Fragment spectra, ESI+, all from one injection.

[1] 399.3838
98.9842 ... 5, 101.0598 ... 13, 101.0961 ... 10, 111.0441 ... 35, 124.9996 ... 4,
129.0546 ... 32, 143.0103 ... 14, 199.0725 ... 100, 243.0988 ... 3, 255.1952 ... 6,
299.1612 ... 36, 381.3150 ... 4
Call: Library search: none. No confident formula. Small ions: 129.0546 C6H9O3+, 111.0441 C6H7O2+, 101.0598 C5H9O2+. Elutes at 42.3 min.

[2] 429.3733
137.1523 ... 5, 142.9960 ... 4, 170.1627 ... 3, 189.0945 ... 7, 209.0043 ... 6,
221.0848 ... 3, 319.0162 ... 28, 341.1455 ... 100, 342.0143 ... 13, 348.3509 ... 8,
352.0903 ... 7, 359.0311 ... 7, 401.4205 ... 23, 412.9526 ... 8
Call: Composition C29H49O2+; not identified further. This scan alone may not settle the call. Some main peaks are unassigned, so the spectrum may be mixed. Elutes at 42.7 min.

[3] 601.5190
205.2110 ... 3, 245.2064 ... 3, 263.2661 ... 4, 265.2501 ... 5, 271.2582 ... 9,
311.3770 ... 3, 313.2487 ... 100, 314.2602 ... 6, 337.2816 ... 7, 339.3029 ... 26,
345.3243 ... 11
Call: Ion formula probably C39H69O4+. Some main peaks are unassigned, so the spectrum may be mixed. Elutes at 43.3 min.

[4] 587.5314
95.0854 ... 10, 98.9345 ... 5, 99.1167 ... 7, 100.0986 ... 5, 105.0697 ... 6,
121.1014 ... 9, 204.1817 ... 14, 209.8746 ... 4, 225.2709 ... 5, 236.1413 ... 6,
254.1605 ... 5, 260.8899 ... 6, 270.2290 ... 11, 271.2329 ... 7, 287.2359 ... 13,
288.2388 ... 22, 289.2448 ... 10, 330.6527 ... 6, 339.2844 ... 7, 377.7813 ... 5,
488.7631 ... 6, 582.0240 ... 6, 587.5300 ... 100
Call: Ion formula probably C39H69O3+. The selected precursor is its M+2 isotope peak. Elutes at 43.4 min.

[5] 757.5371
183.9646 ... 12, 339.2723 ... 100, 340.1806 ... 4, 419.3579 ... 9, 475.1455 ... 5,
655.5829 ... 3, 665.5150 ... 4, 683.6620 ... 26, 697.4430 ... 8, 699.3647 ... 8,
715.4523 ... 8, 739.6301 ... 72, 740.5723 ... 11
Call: Ion formula probably C42H78O9P+. This scan alone may not settle the call. Elutes at 43.4 min.

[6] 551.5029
95.0856 ... 48 [C7H11+], 97.1012 ... 14 [C7H13+], 109.1012 ... 34 [C8H13+], 111.1168 ... 5 [C8H15+], 123.1168 ... 20 [C9H15+],
125.1323 ... 4 [C9H17+], 137.1323 ... 10 [C10H17+], 151.1477 ... 3 [C11H19+], 165.1635 ... 4 [C12H21+], 221.2258 ... 5 [C16H29+],
239.2364 ... 23 [C16H31O+], 439.2026 ... 3, 469.3271 ... 2, 551.5024 ... 100 [precursor]
Call: Composition C35H67O4+; not identified further. Likely class: Glycerolipids. Elutes at 44.0 min.

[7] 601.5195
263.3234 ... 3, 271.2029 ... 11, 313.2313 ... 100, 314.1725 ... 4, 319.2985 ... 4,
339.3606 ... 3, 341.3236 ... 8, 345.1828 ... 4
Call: Composition C39H69O4+; not identified further. This scan alone may not settle the call. Some main peaks are unassigned, so the spectrum may be mixed. Elutes at 44.3 min.

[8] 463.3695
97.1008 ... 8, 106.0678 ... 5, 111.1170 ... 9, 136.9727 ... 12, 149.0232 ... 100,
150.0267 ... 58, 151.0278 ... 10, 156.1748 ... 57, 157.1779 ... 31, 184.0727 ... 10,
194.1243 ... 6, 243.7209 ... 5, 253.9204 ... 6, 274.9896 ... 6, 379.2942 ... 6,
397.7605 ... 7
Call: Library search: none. No confident formula. Small ions: 156.1748 C10H22N+, 111.1170 C8H15+, 97.1008 C7H13+. Elutes at 44.4 min.

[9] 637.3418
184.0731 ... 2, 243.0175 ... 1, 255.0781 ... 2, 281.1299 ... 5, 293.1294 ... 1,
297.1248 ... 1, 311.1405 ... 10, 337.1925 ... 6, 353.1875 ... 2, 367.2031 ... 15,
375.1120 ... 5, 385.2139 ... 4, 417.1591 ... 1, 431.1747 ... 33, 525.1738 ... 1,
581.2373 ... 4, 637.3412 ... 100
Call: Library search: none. Formula candidates: C34H55O7P2+ 0.36. Elutes at 44.7 min.

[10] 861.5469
184.0731 ... 5, 265.0078 ... 4 [C6H11NaO8P+], 283.0187 ... 100 [C6H13NaO9P+], 284.0221 ... 31, 285.0229 ... 22,
577.5187 ... 5, 578.5220 ... 8, 579.5246 ... 23
Call: A weak lead: PI 34:0, C43H83O13P, [M+Na]+. Elutes at 44.8 min.

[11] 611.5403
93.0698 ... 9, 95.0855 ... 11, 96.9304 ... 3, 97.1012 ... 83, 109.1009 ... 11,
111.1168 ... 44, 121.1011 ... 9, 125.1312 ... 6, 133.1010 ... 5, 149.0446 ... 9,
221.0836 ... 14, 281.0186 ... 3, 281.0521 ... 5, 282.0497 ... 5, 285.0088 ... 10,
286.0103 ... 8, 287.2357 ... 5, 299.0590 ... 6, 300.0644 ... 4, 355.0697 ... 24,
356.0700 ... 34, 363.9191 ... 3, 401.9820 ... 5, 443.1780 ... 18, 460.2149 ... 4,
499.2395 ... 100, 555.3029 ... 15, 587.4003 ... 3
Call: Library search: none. No confident formula. Small ions: 133.1010 C10H13+, 121.1011 C9H13+, 111.1168 C8H15+, 109.1009 C8H13+, 97.1012 C7H13+, 95.0855 C7H11+, 93.0698 C7H9+. Elutes at 44.9 min.

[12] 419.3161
105.0798 ... 4, 117.0694 ... 6 [C9H9+], 129.9957 ... 4, 149.0231 ... 100 [C8H5O3+], 173.8100 ... 3,
205.9261 ... 3, 286.7517 ... 4, 364.0222 ... 4
Call: C26H43O4+; most likely C26H42O4 as [M+H]+. No structure assigned. Likely class: Benzene and substituted derivatives. Elutes at 45.1 min.
Possible structures for C26H42O4 [M+H]+ (probability): Diisononyl phthalate, CC(C)CCCCCCOC(=O)c1ccccc1C(=O)OCCCCCCC(C)C, p=19%; Octyl decyl phthalate, CCCCCCCCCCOC(=O)c1ccccc1C(=O)OCCCCCCCC, p=5%; 2-O-(5-methylhexyl) 1-O-undecyl benzene-1,2-dicarboxylate, CCCCCCCCCCCOC(=O)c1ccccc1C(=O)OCCCCC(C)C, p=5%; 1-O-dodecyl 2-O-(4-methylpentyl) benzene-1,2-dicarboxylate, CCCCCCCCCCCCOC(=O)c1ccccc1C(=O)OCCCC(C)C, p=4%; Dinonyl phthalate, CCCCCCCCCOC(=O)c1ccccc1C(=O)OCCCCCCCCC, p=4%; something else, p=63%

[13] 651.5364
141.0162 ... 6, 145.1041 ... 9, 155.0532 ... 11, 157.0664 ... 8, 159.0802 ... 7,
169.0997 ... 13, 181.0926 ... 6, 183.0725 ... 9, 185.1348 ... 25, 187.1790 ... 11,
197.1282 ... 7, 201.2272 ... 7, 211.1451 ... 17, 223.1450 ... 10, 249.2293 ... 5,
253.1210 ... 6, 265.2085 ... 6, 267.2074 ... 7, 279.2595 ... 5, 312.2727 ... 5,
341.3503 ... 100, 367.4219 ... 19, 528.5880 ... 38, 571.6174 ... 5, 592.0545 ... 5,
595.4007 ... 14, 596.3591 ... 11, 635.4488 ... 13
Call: Composition C43H71O4+; not identified further. This scan alone may not settle the call. Some main peaks are unassigned, so the spectrum may be mixed. Elutes at 45.3 min.

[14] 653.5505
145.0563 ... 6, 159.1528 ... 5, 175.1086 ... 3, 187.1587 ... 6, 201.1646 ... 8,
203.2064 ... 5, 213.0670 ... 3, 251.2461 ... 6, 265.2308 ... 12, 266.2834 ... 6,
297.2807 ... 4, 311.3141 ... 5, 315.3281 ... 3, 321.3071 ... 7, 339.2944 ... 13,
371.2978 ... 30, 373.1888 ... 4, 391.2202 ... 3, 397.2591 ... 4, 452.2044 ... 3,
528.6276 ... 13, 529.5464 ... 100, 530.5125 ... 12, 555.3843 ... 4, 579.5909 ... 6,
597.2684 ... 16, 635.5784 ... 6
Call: Composition C43H73O4+; not identified further. This scan alone may not settle the call. Some main peaks are unassigned, so the spectrum may be mixed. Elutes at 45.4 min.

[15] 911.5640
138.0643 ... 3, 184.0729 ... 15 [C9H12O4+•], 194.2152 ... 3, 213.1653 ... 4, 269.2267 ... 7 [C20H29+],
283.0185 ... 56, 283.2407 ... 4 [C21H31+], 284.0218 ... 18, 285.0233 ... 9, 293.2255 ... 12,
311.2365 ... 30 [C22H31O+], 315.7087 ... 3, 339.2901 ... 3 [C21H39O3+], 341.3044 ... 48 [C21H41O3+], 367.2626 ... 41,
385.2740 ... 6 [C25H37O3+], 495.2854 ... 4 [C27H44O6P+], 551.4067 ... 3, 563.8644 ... 3, 629.5408 ... 7,
651.5308 ... 32, 657.3447 ... 21, 669.5347 ... 4 [C43H74O3P+], 749.5168 ... 14, 750.5326 ... 4,
764.3470 ... 3, 826.5043 ... 5, 911.5687 ... 100 [precursor]
Call: Composition C49H84O13P+; not identified further. Likely class: Glycerophospholipids. This scan alone may not settle the call. Elutes at 45.7 min.

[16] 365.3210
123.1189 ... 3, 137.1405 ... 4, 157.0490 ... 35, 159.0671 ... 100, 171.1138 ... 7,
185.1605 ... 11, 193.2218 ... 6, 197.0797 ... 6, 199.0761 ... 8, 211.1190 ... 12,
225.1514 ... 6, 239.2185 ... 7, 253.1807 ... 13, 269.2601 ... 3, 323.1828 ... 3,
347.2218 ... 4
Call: Ion formula probably C27H41+. This scan alone may not settle the call. Elutes at 45.8 min.

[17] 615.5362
91.0541 ... 17 [C7H7+], 93.0699 ... 57 [C7H9+], 95.0856 ... 83 [C7H11+], 97.1012 ... 31 [C7H13+], 105.0698 ... 18 [C8H9+],
107.0855 ... 46 [C8H11+], 109.1012 ... 61 [C8H13+], 111.1167 ... 8 [C8H15+], 119.0852 ... 15 [C9H11+], 121.1011 ... 51 [C9H13+],
123.1168 ... 30 [C9H15+], 131.0851 ... 11 [C10H11+], 133.1011 ... 14 [C10H13+], 135.1168 ... 34 [C10H15+], 137.1324 ... 13 [C10H17+],
145.1009 ... 7 [C11H13+], 147.1165 ... 9 [C11H15+], 149.1322 ... 12 [C11H17+], 151.1474 ... 7 [C11H19+], 163.1480 ... 18 [C12H19+],
173.1320 ... 7 [C13H17+], 175.1486 ... 7 [C13H19+], 187.1478 ... 7 [C14H19+], 191.1790 ... 12 [C14H23+], 203.1782 ... 5 [C15H23+],
253.2511 ... 7 [C17H33O+], 339.2887 ... 15 [C21H39O3+], 615.5333 ... 100 [precursor]
Call: Ion formula probably C40H71O4+. Elutes at 46.0 min.

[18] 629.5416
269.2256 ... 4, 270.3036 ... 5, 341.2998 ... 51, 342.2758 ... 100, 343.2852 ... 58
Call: Ion formula probably C41H71O4+. Elutes at 46.4 min.

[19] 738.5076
184.0884 ... 18, 186.1730 ... 4, 211.1753 ... 4, 275.2661 ... 3, 482.4265 ... 23,
483.4881 ... 26, 484.2726 ... 5, 501.2635 ... 5 [C25H42O8P+], 511.4057 ... 4, 528.3094 ... 3,
592.7324 ... 4, 597.5297 ... 62, 640.5096 ... 100 [C37H71NO5P+ (loss of C4H2O3)], 641.5972 ... 6, 677.0186 ... 7,
678.5797 ... 14, 679.5662 ... 12, 683.6245 ... 4, 711.5383 ... 3, 719.6753 ... 11,
720.4893 ... 7, 721.2809 ... 6, 724.4626 ... 5
Call: Composition C41H73NO8P+; not identified further. Likely class: Glycerophospholipids. This scan alone may not settle the call. Elutes at 47.4 min.

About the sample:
Organism: Homo sapiens
Mass spectrometer: LTQ Orbitrap Velos
Study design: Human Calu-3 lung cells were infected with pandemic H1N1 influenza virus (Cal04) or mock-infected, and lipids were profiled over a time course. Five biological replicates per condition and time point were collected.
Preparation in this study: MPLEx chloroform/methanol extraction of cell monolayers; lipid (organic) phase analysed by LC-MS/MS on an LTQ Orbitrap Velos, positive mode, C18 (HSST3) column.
Time: 7 h
Treatment: mock infection
Material: cultured lung cells, lipid extract
Strain: Calu-3
Extract: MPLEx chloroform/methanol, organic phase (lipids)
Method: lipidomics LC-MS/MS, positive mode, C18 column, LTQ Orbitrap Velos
Data set: Human Calu-3 cell lipidome response to H1N1
